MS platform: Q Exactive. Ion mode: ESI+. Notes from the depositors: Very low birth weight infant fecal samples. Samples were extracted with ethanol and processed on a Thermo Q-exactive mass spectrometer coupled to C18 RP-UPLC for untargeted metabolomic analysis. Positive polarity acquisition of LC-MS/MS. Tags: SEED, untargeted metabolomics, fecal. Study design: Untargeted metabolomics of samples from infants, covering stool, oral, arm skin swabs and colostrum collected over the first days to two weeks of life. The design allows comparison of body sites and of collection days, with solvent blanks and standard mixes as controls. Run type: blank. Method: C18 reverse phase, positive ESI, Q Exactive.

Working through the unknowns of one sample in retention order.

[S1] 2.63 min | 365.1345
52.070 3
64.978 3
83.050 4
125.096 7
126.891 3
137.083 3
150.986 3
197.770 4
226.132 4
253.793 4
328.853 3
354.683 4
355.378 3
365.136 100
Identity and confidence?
Ion formula probably C20H22NaO5+. A better scan would help confirm this.

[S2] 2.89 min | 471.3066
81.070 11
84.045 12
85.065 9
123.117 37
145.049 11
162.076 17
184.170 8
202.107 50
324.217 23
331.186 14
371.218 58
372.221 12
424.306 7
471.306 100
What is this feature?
Ion formula probably C24H43N2O7+. Estimated probability 0.78.
Assigned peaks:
  81.070: C6H9+
  84.045: C4H6NO+
  85.065: C5H9O+
  123.117: C9H15+
  145.049: C6H9O4+
  162.076: C6H12NO4+
  184.170: C11H22NO+
  202.107: C9H16NO4+
  324.217: C18H30NO4+
  331.186: C15H27N2O6+
  371.218: C18H31N2O6+
  471.306: C24H43N2O7+ (precursor)

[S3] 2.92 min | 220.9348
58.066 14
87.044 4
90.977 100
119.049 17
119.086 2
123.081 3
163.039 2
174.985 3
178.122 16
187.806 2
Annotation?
Reads as inorganic or metal-containing ion. A better scan would help confirm this. Estimated probability 0.78.

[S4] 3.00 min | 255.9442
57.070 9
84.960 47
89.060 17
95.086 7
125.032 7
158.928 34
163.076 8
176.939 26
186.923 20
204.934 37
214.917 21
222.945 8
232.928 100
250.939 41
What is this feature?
Reads as inorganic or metal-containing ion. Estimated probability 0.80.

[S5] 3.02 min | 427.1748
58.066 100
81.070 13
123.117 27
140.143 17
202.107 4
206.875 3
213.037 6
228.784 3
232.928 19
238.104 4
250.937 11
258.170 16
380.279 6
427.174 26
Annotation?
Ion formula probably C24H27O7+. Another ion of the same compound would help confirm this. Much of the strong signal is not assigned to this ion.

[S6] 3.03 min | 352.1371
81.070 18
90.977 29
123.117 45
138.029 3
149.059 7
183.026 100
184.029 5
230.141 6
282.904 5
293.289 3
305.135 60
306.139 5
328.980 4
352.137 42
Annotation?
Small ions: 123.117 C9H15+, 81.070 C6H9+. Tentative formulas, best first: C15H23NNaO7+ (66% of fragment height). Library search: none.

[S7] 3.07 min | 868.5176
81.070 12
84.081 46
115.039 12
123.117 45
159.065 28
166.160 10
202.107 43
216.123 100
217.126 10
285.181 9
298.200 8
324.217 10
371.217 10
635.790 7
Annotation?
Small ions: 166.160 C11H20N+, 123.117 C9H15+, 115.039 C5H7O3+, 84.081 C5H10N+, 81.070 C6H9+. Often a marker: 84.081 (lysine or pipecolate immonium); isomers are possible. No confident formula. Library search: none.

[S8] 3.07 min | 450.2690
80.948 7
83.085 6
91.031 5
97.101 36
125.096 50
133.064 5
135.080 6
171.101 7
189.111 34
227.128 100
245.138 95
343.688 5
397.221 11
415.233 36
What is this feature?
Ion formula probably C21H40NO9+.
Assigned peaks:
  83.085: C6H11+
  97.101: C7H13+
  125.096: C8H13O+
  135.080: C9H11O+
  171.101: C9H15O3+
  189.111: C9H17O4+
  227.128: C12H19O4+
  245.138: C12H21O5+
  397.221: C21H33O7+ (loss of 2 H2O + NH3)
  415.233: C21H35O8+ (loss of H2O + NH3)
